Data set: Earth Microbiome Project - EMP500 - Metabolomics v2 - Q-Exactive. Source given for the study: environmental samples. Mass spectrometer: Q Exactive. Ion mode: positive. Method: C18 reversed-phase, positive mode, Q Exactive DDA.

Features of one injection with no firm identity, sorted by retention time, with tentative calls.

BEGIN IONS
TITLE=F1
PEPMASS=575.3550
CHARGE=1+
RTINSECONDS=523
70.0295 2
81.0701 13 C6H9+
87.0596 2
95.0855 40 C7H11+
123.0805 22 C8H11O+
141.0911 26 C8H13O2+
163.0729 33 C8H12NaO2+
223.0941 5 C10H16NaO4+
303.1557 6 C16H24NaO4+
312.1292 2
363.1774 21 C18H28NaO6+
375.2506 4 C21H36NaO4+
418.8492 2
435.2704 14 C23H40NaO6+
492.1062 2
515.3343 10 C29H48NaO6+
575.3551 100 precursor
END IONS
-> Best ion formula, uncertain: C31H52NaO8+. Another ion of the same compound would help confirm this. Estimated probability 0.78.

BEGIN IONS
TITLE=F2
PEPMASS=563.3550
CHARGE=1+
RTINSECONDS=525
55.0546 1
57.0704 2
62.9821 1
67.0545 3 C5H7+
81.0700 15 C6H9+
95.0855 48 C7H11+
99.0803 3 C6H11O+
123.0804 25 C8H11O+
141.0909 36 C8H13O2+
163.0729 42 C8H12NaO2+
181.0836 2
223.0945 5 C10H16NaO4+
303.1560 8 C16H24NaO4+
363.1781 22 C18H28NaO6+
363.2506 3 C20H36NaO4+
423.2716 20 C22H40NaO6+
503.3339 14 C28H48NaO6+
563.3550 100 precursor
END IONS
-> Best ion formula, uncertain: C30H52NaO8+. Estimated probability 0.57.
Candidates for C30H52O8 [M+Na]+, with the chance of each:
  CCC(O)C(C)C1OC1CC(C)C=CCC(C)C1OC(=O)CC(O)CCC(C)(O)C(OC(C)=O)CCC1C: 0.04
  CCC(O)C(C)C1OC1CC(C)CCC=C(C)C1OC(=O)CC(O)CCC(C)(O)C(OC(C)=O)CCC1C: 0.03
  CCC(O)C(C)C1OC1CC(C)CCCC(C)C1OC(=O)CC(O)CCC(C)(O)C(OC(C)=O)C=CC1C: 0.03
  none of these: 0.90

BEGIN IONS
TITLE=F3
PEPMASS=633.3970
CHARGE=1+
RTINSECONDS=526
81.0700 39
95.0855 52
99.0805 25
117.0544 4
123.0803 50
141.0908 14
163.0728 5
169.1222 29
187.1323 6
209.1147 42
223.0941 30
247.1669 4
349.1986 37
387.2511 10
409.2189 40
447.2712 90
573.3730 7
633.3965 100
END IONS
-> Tentative formulas, best first: C34H58NaO9+, score 0.33. Low-mass fragments fit 169.1222 C10H17O2+, 141.0908 C8H13O2+, 123.0803 C8H11O+, 99.0805 C6H11O+, 95.0855 C7H11+, 81.0700 C6H9+.

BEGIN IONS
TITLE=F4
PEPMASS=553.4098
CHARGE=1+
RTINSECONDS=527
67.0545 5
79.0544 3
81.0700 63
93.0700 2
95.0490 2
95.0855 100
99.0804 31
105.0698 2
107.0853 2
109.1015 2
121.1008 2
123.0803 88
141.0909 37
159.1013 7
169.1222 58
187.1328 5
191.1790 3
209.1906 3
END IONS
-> Tentative formulas, best first: C32H57O7+, score 0.88. Top candidate: [M+H]+ of C32H56O7. Under C32H57O7+: fragments: 187.1328 C10H19O3+, 169.1222 C10H17O2+, 159.1013 C8H15O3+, 141.0909 C8H13O2+, 123.0803 C8H11O+, 99.0804 C6H11O+, 95.0855 C7H11+, 81.0700 C6H9+, 67.0545 C5H7+.

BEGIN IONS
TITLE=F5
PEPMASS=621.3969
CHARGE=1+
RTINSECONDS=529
81.0700 40 C6H9+
95.0855 81 C7H11+
99.0802 11 C6H11O+
123.0804 65 C8H11O+
141.0907 34 C8H13O2+
155.1068 9 C9H15O2+
197.0053 10 C6H6NaO6+
209.1140 9 C10H18NaO3+
223.0939 24 C10H16NaO4+
331.0951 9
335.1831 40 C17H28NaO5+
349.1986 20 C18H30NaO5+
395.2039 50 C19H32NaO7+
409.2198 20 C20H34NaO7+
435.2687 11
449.2886 14
561.3710 13
621.3940 100 precursor
END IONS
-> Best ion formula, uncertain: C33H58NaO9+. Another ion of the same compound would help confirm this. Estimated probability 0.78.

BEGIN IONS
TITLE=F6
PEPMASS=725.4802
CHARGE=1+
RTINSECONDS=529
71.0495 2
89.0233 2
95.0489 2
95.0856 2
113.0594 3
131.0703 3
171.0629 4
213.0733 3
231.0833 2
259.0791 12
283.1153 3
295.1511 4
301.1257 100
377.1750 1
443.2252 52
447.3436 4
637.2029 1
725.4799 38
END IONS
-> No confident match or formula.

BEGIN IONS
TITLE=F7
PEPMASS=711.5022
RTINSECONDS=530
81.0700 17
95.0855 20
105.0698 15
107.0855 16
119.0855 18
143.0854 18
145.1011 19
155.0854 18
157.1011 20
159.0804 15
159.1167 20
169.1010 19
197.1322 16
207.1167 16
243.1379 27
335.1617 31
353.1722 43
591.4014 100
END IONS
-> Low-mass fragments fit 169.1010 C13H13+, 159.1167 C12H15+, 157.1011 C12H13+, 155.0854 C12H11+, 145.1011 C11H13+, 143.0854 C11H11+, 119.0855 C9H11+, 107.0855 C8H11+, 105.0698 C8H9+, 95.0855 C7H11+, 81.0700 C6H9+.

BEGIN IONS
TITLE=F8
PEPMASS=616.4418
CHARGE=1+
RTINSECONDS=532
59.0496 3
67.0546 5 C5H7+
81.0701 39 C6H9+
95.0856 100 C7H11+
99.0805 20 C6H11O+
101.0599 3
103.0390 2
113.0961 3
123.0804 90 C8H11O+
141.0910 70 C8H13O2+
155.1067 87 C9H15O2+
159.1016 3
169.1221 4 C10H17O2+
173.1172 19 C9H17O3+
191.1792 3
201.1125 3
295.1909 13 C17H27O4+
313.2009 7 C17H29O5+
END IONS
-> Best ion formula, uncertain: C33H62NO9+. Estimated probability 0.80.

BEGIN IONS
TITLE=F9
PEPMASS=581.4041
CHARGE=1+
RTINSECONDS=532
55.0183 1
67.0546 5 C5H7+
79.0541 2
81.0337 4 C5H5O+
81.0701 32 C6H9+
93.0697 1
95.0855 81 C7H11+
99.0805 3
123.0804 100 C8H11O+
141.0909 26 C8H13O2+
155.1066 50 C9H15O2+
295.1904 32 C17H27O4+
295.2236 2
299.1862 1
323.1827 1
353.2307 1
355.2103 1
581.4042 7 precursor
END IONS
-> Best ion formula, uncertain: C33H57O8+. Estimated probability 0.74.

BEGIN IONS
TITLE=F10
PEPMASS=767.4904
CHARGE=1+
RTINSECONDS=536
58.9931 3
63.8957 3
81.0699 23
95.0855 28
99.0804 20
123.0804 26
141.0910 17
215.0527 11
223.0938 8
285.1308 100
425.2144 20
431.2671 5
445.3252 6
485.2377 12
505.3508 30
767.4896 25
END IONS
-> Low-mass fragments fit 141.0910 C8H13O2+, 123.0804 C8H11O+, 99.0804 C6H11O+, 95.0855 C7H11+, 81.0699 C6H9+.

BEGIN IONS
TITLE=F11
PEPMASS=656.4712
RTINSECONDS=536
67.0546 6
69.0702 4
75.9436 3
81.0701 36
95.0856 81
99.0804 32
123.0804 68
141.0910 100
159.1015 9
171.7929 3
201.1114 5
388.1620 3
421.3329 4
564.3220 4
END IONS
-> Tentative formulas, best first: C36H66NO9+, score 0.13. Low-mass fragments fit 159.1015 C8H15O3+, 141.0910 C8H13O2+, 123.0804 C8H11O+, 99.0804 C6H11O+, 95.0856 C7H11+, 81.0701 C6H9+, 67.0546 C5H7+.

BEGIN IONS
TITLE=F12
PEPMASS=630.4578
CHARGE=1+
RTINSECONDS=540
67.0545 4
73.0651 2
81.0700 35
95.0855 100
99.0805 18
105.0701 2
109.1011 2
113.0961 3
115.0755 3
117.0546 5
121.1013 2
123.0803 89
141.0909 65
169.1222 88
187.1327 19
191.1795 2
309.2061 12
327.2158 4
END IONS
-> Tentative formulas, best first: C34H64NO9+, score 0.78. Top candidate: [M+NH4]+ of C34H60O9. Under C34H64NO9+: peaks explained: 327.2158 C18H31O5+, 309.2061 C18H29O4+, 187.1327 C10H19O3+, 169.1222 C10H17O2+, 141.0909 C8H13O2+, 123.0803 C8H11O+, 117.0546 C5H9O3+, 99.0805 C6H11O+, 95.0855 C7H11+, 81.0700 C6H9+.

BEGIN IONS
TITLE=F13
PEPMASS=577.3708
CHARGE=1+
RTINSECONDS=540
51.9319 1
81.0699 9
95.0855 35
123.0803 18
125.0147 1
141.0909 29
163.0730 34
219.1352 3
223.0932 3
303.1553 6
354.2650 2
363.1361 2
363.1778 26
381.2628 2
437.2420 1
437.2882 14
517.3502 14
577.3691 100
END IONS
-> Precursor loses C2H4O2 to 517.3502. Low-mass fragments fit 141.0909 C8H13O2+, 123.0803 C8H11O+, 95.0855 C7H11+, 81.0699 C6H9+.

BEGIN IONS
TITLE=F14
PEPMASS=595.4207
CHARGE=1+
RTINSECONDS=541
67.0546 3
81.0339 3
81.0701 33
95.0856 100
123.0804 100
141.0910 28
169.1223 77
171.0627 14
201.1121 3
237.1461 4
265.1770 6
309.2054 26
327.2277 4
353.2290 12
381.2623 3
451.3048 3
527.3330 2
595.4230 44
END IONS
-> Low-mass fragments fit 169.1223 C10H17O2+, 141.0910 C8H13O2+, 123.0804 C8H11O+, 95.0856 C7H11+, 81.0701 C6H9+.

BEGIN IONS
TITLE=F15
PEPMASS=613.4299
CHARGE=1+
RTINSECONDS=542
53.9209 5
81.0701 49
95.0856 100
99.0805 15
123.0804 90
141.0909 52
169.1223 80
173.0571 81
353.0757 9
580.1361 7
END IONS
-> Tentative formulas, best first: C33H58N4NaO5+, score 0.17. Low-mass fragments fit 169.1223 C10H17O2+, 141.0909 C8H13O2+, 123.0804 C8H11O+, 99.0805 C6H11O+, 95.0856 C7H11+, 81.0701 C6H9+.

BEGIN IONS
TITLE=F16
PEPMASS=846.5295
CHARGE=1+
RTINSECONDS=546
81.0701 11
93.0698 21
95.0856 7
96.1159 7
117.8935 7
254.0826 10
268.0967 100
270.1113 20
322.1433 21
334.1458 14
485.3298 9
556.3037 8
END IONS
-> Low-mass fragments fit 95.0856 C7H11+, 93.0698 C7H9+, 81.0701 C6H9+.

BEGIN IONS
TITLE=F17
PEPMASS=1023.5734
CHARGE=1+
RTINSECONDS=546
303.0627 7 C17H12NaO4+
318.0858 4
331.0940 77 C19H16NaO4+
331.1330 4
343.0935 23 C20H16NaO4+
358.1205 4
371.1257 32 C22H20NaO4+
385.1401 12 C23H22NaO4+
385.6809 4
386.1482 38 C23H23NaO4+•
387.1591 5 C25H23O4+
439.1873 64 C27H28NaO4+
444.4375 3
454.2110 98 C28H31NaO4+•
455.2171 17
510.6549 3
523.2814 100
697.2534 3
END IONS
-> Best ion formula, uncertain: C66H80NaO8+. Another ion of the same compound would help confirm this. Estimated probability 0.67.

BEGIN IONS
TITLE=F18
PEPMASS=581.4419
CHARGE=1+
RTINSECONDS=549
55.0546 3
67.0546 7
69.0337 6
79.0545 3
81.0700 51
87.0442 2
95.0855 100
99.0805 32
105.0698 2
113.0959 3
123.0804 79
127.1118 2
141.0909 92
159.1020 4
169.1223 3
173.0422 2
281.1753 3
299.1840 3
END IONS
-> Tentative formulas, best first: C34H61O7+, score 0.74. Top candidate: [M+H]+ of C34H60O7. Under C34H61O7+: peaks explained: 141.0909 C8H13O2+, 123.0804 C8H11O+, 99.0805 C6H11O+, 95.0855 C7H11+, 81.0700 C6H9+, 69.0337 C4H5O+, 67.0546 C5H7+.

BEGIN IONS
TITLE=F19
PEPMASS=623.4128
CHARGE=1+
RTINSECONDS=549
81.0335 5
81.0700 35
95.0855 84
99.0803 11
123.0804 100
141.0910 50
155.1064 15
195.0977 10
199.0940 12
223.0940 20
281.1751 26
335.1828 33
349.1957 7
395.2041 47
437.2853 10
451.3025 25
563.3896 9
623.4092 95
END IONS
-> Low-mass fragments fit 155.1064 C9H15O2+, 141.0910 C8H13O2+, 123.0804 C8H11O+, 99.0803 C6H11O+, 95.0855 C7H11+, 81.0700 C6H9+, 81.0335 C5H5O+.

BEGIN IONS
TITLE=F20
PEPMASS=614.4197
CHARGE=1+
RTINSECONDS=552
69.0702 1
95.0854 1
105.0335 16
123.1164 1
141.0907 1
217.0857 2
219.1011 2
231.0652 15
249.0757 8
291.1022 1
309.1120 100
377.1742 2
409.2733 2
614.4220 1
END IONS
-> Tentative formulas, best first: C40H56NO4+, score 0.47.

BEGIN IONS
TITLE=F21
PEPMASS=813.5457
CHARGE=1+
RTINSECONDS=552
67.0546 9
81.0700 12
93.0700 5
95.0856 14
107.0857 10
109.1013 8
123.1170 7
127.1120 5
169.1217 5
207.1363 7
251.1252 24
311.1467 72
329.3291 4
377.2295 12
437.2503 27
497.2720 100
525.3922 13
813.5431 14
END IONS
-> Low-mass fragments fit 123.1170 C9H15+, 109.1013 C8H13+, 107.0857 C8H11+, 95.0856 C7H11+, 93.0700 C7H9+, 81.0700 C6H9+, 67.0546 C5H7+.

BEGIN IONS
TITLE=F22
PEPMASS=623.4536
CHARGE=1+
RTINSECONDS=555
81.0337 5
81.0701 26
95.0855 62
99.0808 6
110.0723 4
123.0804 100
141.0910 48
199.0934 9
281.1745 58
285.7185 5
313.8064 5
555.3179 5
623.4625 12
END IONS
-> Tentative formulas, best first: C36H63O8+, score 0.24. Low-mass fragments fit 141.0910 C8H13O2+, 123.0804 C8H11O+, 99.0808 C6H11O+, 95.0855 C7H11+, 81.0701 C6H9+, 81.0337 C5H5O+.

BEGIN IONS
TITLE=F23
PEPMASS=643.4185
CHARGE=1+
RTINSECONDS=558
55.0547 2
67.0545 5 C5H7+
79.0544 2
81.0701 22 C6H9+
93.0702 2
95.0856 66 C7H11+
99.0804 4 C6H11O+
105.0701 2
123.0804 32 C8H11O+
141.0910 42 C8H13O2+
163.0729 63 C8H12NaO2+
223.0941 9 C10H16NaO4+
303.1565 11 C16H24NaO4+
363.1779 41 C18H28NaO6+
443.3142 3
503.3344 14 C28H48NaO6+
583.3975 11 C34H56NaO6+
643.4182 100 precursor
END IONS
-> C36H60NaO8+; most likely C36H60O8 as [M+Na]+. No structure assigned. Estimated probability 0.84.

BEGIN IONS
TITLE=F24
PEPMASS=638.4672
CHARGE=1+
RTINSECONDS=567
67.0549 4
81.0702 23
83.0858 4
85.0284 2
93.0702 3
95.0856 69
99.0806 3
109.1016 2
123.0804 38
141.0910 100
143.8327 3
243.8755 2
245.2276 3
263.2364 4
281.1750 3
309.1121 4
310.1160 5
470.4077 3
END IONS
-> Low-mass fragments fit 141.0910 C8H13O2+, 123.0804 C8H11O+, 95.0856 C7H11+, 81.0702 C6H9+.

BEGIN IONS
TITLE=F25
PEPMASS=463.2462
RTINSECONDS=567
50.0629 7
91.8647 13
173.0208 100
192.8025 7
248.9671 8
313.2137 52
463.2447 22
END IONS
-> Tentative formulas, best first: C22H40O8P+, score 0.12.
